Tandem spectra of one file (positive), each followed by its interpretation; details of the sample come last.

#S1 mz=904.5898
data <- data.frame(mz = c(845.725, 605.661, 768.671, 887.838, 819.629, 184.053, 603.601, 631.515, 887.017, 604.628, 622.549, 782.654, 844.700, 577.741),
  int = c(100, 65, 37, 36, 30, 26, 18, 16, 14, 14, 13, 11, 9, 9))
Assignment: Best ion formula, uncertain: C47H87NO13P+. Retention 64.9 min.

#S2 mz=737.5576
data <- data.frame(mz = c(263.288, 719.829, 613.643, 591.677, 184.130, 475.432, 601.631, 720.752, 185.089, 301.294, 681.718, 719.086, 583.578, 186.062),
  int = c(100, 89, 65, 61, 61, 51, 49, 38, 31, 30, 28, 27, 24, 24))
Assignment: Best ion formula, uncertain: C42H78N2O6P+. This scan alone may not settle the call. Some main peaks are unassigned, so the spectrum may be mixed. Retention 64.4 min.

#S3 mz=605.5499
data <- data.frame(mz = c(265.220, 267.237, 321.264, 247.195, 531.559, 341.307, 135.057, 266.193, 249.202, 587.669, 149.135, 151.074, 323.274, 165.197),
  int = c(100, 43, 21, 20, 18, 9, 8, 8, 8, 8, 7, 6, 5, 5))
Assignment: Best ion formula, uncertain: C39H73O4+. Some main peaks are unassigned, so the spectrum may be mixed. Retention 65.6 min.

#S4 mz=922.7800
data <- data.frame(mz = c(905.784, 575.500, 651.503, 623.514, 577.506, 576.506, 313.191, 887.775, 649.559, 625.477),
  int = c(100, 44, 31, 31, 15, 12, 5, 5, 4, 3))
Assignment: Best ion formula, uncertain: C59H104NO6+. (p = 0.71). Retention 65.7 min.
Peak formulas, by exact mass: 577.506 C36H67NO4+•; 623.514 C37H69NO6+•; 905.784 C59H103NO5+•

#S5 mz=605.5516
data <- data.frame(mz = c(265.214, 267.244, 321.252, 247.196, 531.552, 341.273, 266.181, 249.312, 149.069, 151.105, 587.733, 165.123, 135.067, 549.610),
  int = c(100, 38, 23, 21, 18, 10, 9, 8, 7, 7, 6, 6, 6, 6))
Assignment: Best ion formula, uncertain: C39H73O4+. This scan alone may not settle the call. Retention 64.5 min.

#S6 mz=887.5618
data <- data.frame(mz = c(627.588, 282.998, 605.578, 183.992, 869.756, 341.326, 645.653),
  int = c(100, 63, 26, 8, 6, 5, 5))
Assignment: Ion C45H85NaO13P+, likely [M+Na]+ of C45H85O13P; structure open. This scan alone may not settle the call. (p = 0.93). Retention 64.5 min.
Peak formulas, by exact mass: 627.588 C39H79O5+

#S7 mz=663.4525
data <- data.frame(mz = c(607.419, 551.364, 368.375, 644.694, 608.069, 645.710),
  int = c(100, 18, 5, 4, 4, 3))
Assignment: Best ion formula, uncertain: C42H64O4P+. This scan alone may not settle the call. Retention 63.8 min.

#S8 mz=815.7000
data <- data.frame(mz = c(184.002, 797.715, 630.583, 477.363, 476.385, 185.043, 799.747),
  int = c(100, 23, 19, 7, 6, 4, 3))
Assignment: Best ion formula, uncertain: C47H96N2O6P+. Retention 63.6 min.

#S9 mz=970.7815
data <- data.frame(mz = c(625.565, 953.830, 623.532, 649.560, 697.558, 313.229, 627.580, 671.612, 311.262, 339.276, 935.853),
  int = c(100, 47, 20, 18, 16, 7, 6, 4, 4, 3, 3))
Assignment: Best ion formula, uncertain: C63H104NO6+. (p = 0.50). Retention 65.2 min.
Peak formulas, by exact mass: 649.560 C47H71N+•; 671.612 C48H79O+; 697.558 C48H73O3+

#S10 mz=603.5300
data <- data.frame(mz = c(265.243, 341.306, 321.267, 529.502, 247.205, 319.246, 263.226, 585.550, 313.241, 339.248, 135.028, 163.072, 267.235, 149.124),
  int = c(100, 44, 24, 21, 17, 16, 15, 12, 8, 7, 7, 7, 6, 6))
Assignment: Ion formula C39H71O4+; adduct and structure open. This scan alone may not settle the call. Retention 63.2 min.

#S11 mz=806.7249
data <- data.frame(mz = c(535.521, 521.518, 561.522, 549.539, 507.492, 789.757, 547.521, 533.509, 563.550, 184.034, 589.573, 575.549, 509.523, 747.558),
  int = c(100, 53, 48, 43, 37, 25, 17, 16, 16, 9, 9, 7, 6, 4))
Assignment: Best ion formula, uncertain: C50H96NO6+. This scan alone may not settle the call. Retention 65.3 min.

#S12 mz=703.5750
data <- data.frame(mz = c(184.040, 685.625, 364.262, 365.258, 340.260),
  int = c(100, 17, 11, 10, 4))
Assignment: Formula candidates: C39H80N2O6P+ (score 0.29, explains 76%). Retention 64.8 min.

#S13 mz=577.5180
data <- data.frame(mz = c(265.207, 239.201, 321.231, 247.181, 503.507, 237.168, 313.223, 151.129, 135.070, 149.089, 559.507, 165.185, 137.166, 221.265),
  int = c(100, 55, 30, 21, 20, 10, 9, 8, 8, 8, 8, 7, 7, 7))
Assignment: Ion formula C37H69O4+; adduct and structure open. This scan alone may not settle the call. Retention 65.1 min.

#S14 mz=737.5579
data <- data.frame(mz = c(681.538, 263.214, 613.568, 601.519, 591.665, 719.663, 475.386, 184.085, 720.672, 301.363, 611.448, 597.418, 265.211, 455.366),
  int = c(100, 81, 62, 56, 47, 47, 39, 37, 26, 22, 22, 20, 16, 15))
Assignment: Best ion formula, uncertain: C42H78N2O6P+. This scan alone may not settle the call. Retention 63.1 min.

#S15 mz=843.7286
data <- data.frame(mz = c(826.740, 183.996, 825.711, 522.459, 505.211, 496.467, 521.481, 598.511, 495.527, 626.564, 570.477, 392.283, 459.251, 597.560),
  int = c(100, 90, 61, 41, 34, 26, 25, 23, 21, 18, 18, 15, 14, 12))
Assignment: Best ion formula, uncertain: C53H96NO6+. What was isolated is the M+1 isotope of that ion. Retention 64.3 min.

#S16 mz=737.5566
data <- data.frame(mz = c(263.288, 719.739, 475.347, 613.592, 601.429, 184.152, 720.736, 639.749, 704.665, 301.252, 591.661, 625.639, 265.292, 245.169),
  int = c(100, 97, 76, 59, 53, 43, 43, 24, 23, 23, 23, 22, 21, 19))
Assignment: Best ion formula, uncertain: C42H78N2O6P+. This scan alone may not settle the call. Some main peaks are unassigned, so the spectrum may be mixed. Retention 65.5 min.

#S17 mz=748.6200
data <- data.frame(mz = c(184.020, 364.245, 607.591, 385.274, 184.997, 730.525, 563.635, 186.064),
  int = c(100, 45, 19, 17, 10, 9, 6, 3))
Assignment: Best ion formula, uncertain: C42H87NO7P+. This scan alone may not settle the call. Some main peaks are unassigned, so the spectrum may be mixed. Retention 63.3 min.

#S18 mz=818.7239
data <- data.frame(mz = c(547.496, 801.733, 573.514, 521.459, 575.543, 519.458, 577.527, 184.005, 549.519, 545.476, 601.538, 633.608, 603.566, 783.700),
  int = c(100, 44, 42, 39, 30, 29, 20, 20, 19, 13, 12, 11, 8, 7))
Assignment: Best ion formula, uncertain: C51H96NO6+. Retention 64.8 min.

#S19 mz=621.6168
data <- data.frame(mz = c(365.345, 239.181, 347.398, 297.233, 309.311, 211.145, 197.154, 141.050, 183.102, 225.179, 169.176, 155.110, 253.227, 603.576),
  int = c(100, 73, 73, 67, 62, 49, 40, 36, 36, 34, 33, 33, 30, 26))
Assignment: Best ion formula, uncertain: C41H81O3+. This scan alone may not settle the call. Some main peaks are unassigned, so the spectrum may be mixed. Retention 64.6 min.

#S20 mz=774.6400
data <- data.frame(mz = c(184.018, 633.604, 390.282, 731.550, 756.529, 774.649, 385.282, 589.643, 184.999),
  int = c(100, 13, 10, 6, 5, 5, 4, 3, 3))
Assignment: Best ion formula, uncertain: C44H89NO7P+. Some main peaks are unassigned, so the spectrum may be mixed. Retention 65.2 min.

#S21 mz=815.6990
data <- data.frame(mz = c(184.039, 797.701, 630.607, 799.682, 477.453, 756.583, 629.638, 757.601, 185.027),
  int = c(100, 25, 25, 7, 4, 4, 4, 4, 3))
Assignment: Best ion formula, uncertain: C47H96N2O6P+. This scan alone may not settle the call. Retention 64.9 min.

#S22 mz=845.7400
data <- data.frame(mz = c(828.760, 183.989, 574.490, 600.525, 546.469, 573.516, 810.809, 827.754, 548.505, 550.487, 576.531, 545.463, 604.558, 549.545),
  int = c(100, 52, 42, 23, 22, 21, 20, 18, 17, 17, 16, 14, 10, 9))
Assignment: Best ion formula, uncertain: C53H98NO6+. What was isolated is the M+1 isotope of that ion. Retention 65.1 min.

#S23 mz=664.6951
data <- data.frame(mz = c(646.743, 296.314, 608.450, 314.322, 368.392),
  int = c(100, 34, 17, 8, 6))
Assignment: Ion formula C44H90NO2+; adduct and structure open. This scan alone may not settle the call. Some main peaks are unassigned, so the spectrum may be mixed. Retention 65.0 min.

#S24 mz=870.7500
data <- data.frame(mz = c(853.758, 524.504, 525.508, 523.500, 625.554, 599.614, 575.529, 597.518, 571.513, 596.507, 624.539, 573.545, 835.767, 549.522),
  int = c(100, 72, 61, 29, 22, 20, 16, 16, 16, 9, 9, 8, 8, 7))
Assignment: Best ion formula, uncertain: C55H100NO6+. This scan alone may not settle the call. Retention 65.3 min.

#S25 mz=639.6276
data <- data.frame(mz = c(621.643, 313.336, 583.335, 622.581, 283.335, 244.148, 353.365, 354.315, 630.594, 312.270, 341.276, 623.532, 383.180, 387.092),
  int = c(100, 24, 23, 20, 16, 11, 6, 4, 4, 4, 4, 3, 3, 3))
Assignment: Best ion formula, uncertain: C41H83O4+. This scan alone may not settle the call. Some main peaks are unassigned, so the spectrum may be mixed. Retention 64.6 min.

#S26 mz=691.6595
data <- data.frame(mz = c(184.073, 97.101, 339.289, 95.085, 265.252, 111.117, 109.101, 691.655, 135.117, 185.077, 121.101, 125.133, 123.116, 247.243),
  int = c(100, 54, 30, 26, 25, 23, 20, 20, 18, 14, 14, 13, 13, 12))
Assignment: By mass alone: 135.117 C10H15+, 125.133 C9H17+, 123.116 C9H15+, 121.101 C9H13+, 111.117 C8H15+, 109.101 C8H13+, 97.101 C7H13+, 95.085 C7H11+. Retention 63.9 min.

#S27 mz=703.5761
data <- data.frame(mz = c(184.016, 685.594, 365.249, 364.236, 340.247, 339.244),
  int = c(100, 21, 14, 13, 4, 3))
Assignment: Formula candidates: C39H80N2O6P+ (score 0.10, explains 79%). Retention 63.7 min.

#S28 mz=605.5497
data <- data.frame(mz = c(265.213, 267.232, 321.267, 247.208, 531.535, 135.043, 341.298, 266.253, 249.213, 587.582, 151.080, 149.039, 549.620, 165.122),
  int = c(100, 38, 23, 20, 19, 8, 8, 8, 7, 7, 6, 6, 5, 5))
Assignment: Best ion formula, uncertain: C39H73O4+. This scan alone may not settle the call. Retention 63.4 min.

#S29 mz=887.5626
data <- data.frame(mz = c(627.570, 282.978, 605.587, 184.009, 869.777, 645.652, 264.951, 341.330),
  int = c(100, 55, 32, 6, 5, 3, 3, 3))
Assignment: Ion C45H85NaO13P+, likely [M+Na]+ of C45H85O13P; structure open. This scan alone may not settle the call. (p = 0.93). Retention 63.3 min.

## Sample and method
Source: Homo sapiens
MS platform: LTQ Orbitrap Velos
Preparation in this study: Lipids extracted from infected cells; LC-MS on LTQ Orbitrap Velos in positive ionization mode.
Sample metadata: material: cells; treatment: mock infection; dose: MOI 5; strain: 2B4; method: lipidomics, positive ionization, LTQ Orbitrap Velos; time: 72 h post-infection
Data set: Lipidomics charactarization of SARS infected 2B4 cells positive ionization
Keywords: proteomics
